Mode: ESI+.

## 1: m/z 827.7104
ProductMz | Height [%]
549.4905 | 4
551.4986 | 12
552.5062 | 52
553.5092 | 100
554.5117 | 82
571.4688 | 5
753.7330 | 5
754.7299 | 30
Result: Composition C51H96NaO6+; not identified further. This ion alone may not settle the call. RT = 663 s

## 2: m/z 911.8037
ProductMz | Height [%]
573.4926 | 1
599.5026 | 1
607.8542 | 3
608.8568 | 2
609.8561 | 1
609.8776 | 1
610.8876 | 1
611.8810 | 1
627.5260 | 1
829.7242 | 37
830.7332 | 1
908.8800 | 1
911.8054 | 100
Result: Best ion formula, uncertain: C57H108NaO6+. RT = 664 s

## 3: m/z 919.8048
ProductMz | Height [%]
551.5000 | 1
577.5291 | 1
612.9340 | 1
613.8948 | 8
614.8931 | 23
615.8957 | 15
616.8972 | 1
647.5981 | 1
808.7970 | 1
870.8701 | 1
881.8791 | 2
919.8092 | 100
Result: Composition C59H108NaO5+; not identified further. This ion alone may not settle the call. RT = 666 s

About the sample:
Organism or sample type: Mus musculus
Study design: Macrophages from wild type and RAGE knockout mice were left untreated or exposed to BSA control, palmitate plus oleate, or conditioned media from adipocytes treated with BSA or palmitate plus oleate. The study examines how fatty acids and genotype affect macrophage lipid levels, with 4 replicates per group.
Method: QTOF positive mode
Genotype: RAGE knockout
Material: macrophages
Treatment: adipocyte conditioned medium, palmitate + oleate
Data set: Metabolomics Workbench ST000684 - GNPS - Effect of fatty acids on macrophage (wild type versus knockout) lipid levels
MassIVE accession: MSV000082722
